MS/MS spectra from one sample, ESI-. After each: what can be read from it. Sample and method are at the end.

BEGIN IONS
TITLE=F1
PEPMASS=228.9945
68.9959 100 CF3-
112.9870 29
182.9896 8 C3HF6O2- (CH2O2 lost)
END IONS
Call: Tentative composition C4H3F6O4-. (p = 0.84). tR 12.8 min. Collision energy 53.

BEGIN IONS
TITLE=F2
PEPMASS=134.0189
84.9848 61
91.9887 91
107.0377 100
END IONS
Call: Tentative composition C5HN4O-. The selected precursor is its M+1 isotope peak. The spectrum may be mixed. tR 12.5 min. Collision energy 53.

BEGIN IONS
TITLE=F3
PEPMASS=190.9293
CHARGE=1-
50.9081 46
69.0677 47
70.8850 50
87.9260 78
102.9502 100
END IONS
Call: Reads as inorganic or metal-containing ion. (p = 0.65). tR 12.7 min. Collision energy 53.

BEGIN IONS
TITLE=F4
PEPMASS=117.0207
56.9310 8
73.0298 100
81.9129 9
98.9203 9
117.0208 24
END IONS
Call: Tentative composition C5HN4-. This ion alone may not settle the call. tR 12.4 min. Collision energy 53.

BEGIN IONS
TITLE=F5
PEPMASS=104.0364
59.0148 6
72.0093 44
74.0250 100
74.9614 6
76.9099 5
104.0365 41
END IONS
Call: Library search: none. Formula: undetermined. Losses from the precursor: CH2O to 74.0250, CH4O to 72.0093. Fragments with one fitting formula: 74.0250 C2H4NO2-, 72.0093 C2H2NO2-. Commonly read as 74.0250 (glycinate), though other structures fit. tR 12.8 min. Collision energy 53.

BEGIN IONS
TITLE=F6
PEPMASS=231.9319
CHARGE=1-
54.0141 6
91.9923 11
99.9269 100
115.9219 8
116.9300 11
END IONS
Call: Reads as inorganic or metal-containing ion. (p = 0.65). tR 12.9 min. Collision energy 53.

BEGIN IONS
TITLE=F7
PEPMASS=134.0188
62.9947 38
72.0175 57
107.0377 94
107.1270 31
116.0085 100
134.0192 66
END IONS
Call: Tentative composition C5HN4O-. The selected precursor is its M+1 isotope peak. tR 12.9 min. Collision energy 53.

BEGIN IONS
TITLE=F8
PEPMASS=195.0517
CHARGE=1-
58.9775 15
59.0137 46 C2H3O2-
71.0141 19 C3H3O2-
72.9934 23 C2HO3-
75.0091 100 C2H3O3-
87.8769 20
91.1123 17
131.1160 16
183.8770 17
195.0519 37 precursor
END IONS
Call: Tentatively Gluconic acid, O=C(O)C(O)C(O)C(O)C(O)CO or a related isomer (C6H12O7, [M-H]-). (p = 0.66). tR 12.4 min. Collision energy 53.
Candidates for C6H12O7 [M-H]-, with the chance of each: Gluconic acid, O=C(O)C(O)C(O)C(O)C(O)CO: 0.46; 6-(hydroxymethyl)oxane-2,2,3,4,5-pentol, OCC1OC(O)(O)C(O)C(O)C1O: 0.06; 2-[(1R)-1,2-dihydroxyethoxy]-3,4-dihydroxybutanoic acid, O=C(O)C(OC(O)CO)C(O)CO: 0.05; 2-hydroperoxy-6-(hydroxymethyl)oxane-3,4,5-triol, OCC1OC(OO)C(O)C(O)C1O: 0.04; something else: 0.39

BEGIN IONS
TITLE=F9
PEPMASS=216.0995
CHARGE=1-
67.9816 34
87.0571 100 C3H7N2O-
88.0413 33 C3H6NO2-
117.8905 43
142.9360 39
END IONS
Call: Tentatively Alanyl-l-glutamine, CC(N)C(=O)NC(CCC(N)=O)C(=O)O or a related isomer (C8H15N3O4, [M-H]-). Likely class: Carboxylic acids and derivatives. A better scan would help confirm this. (p = 0.52). tR 13.0 min. Collision energy 53.
Candidates for C8H15N3O4 [M-H]-, with the chance of each: Alanyl-l-glutamine, CC(N)C(=O)NC(CCC(N)=O)C(=O)O: 0.52; something else: 0.48

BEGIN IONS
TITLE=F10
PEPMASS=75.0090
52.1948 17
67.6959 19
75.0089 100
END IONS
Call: Tentative composition C2H3O3-. May be an in-source fragment. tR 12.7 min. Collision energy 53.

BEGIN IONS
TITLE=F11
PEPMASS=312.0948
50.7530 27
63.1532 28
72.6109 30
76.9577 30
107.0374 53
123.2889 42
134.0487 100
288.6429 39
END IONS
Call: Tentative composition C11H14N5O6-. A better scan would help confirm this. Much of the strong signal is not assigned to this ion. tR 12.7 min. Collision energy 53.

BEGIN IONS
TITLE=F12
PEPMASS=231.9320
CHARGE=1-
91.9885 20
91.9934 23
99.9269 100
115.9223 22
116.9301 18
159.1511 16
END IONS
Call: Reads as inorganic or metal-containing ion. A better scan would help confirm this. (p = 0.78). tR 12.5 min. Collision energy 53.

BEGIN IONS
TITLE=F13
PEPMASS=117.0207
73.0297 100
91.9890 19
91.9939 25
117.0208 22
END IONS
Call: Tentative composition C5HN4-. This ion alone may not settle the call. tR 12.8 min. Collision energy 53.

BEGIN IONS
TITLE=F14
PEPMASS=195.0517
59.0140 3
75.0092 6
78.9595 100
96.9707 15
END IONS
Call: Tentative composition C6H11O7-. A better scan would help confirm this. Much of the strong signal is not assigned to this ion. The spectrum may be mixed. tR 12.9 min. Collision energy 53.

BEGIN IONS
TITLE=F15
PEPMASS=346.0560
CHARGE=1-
71.9914 11
78.9595 100 O3P-
90.9729 12
94.8567 11
95.9178 10
134.0484 16
END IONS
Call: Tentative composition C10H13N5O7P-. (p = 0.82). tR 12.5 min. Collision energy 53.

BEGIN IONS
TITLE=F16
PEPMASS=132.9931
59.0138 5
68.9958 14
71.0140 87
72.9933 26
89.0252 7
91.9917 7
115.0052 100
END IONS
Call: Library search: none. Formula: undetermined. Fragments with one fitting formula: 71.0140 C3H3O2-, 59.0138 C2H3O2-. The spectrum may be mixed. tR 12.4 min. Collision energy 53.

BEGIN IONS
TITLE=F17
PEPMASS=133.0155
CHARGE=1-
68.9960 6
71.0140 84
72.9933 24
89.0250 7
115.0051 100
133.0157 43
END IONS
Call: Tentative composition C5HN4O-. A better scan would help confirm this. tR 12.7 min. Collision energy 53.

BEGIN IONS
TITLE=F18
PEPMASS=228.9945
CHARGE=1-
68.9958 100 CF3-
112.9870 26
182.9895 6 C3HF6O2- (CH2O2 lost)
END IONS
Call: Tentative composition C4H3F6O4-. (p = 0.84). tR 12.4 min. Collision energy 53.

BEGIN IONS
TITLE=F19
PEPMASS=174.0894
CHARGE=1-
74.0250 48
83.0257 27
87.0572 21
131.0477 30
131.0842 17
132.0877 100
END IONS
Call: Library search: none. Formula: undetermined. Losses from the precursor: HNCO to 131.0842, C3H9NO2 to 83.0257. Fragments with one fitting formula: 74.0250 C2H4NO2-. Commonly read as 74.0250 (glycinate), though other structures fit. tR 12.6 min. Collision energy 53.

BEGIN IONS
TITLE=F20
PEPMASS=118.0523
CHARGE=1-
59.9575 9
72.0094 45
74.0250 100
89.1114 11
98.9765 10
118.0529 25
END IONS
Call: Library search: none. Formula: undetermined. Losses from the precursor: C2H6O to 72.0094. Fragments with one fitting formula: 74.0250 C2H4NO2-, 72.0094 C2H2NO2-. Commonly read as 74.0250 (glycinate), though other structures fit. tR 13.0 min. Collision energy 53.

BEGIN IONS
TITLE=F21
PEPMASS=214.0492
78.9595 100 O3P- metaphosphate
140.0133 8
214.0494 7 precursor
END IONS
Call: Likely glycerol-3-phosphoethanolamine, NCCOP(=O)(O)OCC(O)CO (C5H14NO6P, [M-H]-). Likely class: Glycerophospholipids. (p = 0.77). tR 12.7 min. Collision energy 53.
Candidates for C5H14NO6P [M-H]-, with the chance of each: glycerol-3-phosphoethanolamine, NCCOP(=O)(O)OCC(O)CO: 0.77; NCCOP(=O)(O)OC(CO)CO (in silico): 0.03; something else: 0.20

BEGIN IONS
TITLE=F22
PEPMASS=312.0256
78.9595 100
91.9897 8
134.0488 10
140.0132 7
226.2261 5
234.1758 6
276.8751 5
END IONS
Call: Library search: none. Ranked ion formulas (unconfirmed): C5H16NO10P2-, score 0.21. tR 12.8 min. Collision energy 53.

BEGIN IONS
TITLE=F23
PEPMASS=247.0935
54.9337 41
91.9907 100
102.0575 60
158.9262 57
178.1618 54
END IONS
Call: Tentative composition C9H15N2O6-. A better scan would help confirm this. tR 12.4 min. Collision energy 53.

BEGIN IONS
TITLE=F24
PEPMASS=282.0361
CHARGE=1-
78.9594 100 O3P-
91.9878 5
91.9937 7
140.0135 9
214.0494 6 C5H13NO6P- (CHNaO2 lost)
END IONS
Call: Tentatively glycerol-3-phosphoethanolamine, NCCOP(=O)(O)OCC(O)CO (C5H14NO6P, [M-H+HCOONa]-). This ion alone may not settle the call. (p = 0.68). tR 12.7 min. Collision energy 53.

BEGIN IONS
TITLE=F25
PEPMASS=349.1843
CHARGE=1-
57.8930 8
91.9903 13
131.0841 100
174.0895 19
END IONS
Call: Tentative composition C12H25N6O6-. tR 12.6 min. Collision energy 53.

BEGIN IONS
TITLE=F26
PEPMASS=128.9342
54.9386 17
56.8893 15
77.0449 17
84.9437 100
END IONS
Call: Reads as inorganic or metal-containing ion. (p = 0.65) The spectrum may be mixed. tR 13.0 min. Collision energy 53.

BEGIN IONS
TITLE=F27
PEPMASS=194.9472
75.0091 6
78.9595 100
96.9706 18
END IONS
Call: Likely salt cluster ion: C2H5O6PK-. (p = 0.93). tR 12.9 min. Collision energy 53.

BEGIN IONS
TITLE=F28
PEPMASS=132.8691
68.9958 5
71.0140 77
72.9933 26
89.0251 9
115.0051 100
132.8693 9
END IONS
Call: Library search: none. Formula: undetermined. The spectrum may be mixed. tR 12.9 min. Collision energy 53.

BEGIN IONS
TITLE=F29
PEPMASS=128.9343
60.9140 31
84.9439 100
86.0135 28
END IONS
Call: Reads as inorganic or metal-containing ion. A better scan would help confirm this. (p = 0.78) The spectrum may be mixed. tR 12.6 min. Collision energy 53.

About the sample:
Organism or sample type: Mus musculus
MS platform: Thermo Q Exactive Orbitrap
Study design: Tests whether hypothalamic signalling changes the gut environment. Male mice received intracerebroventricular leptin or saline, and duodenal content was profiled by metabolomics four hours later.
This injection: treatment: intracerebroventricular leptin; material: duodenum intestinal content; time: 4 h after injection; dose: 3 µg per mouse; chromatography: HILIC; Merck SeQuant ZIC-HILIC (150 x 2.1 mm, 5 µm)
Project: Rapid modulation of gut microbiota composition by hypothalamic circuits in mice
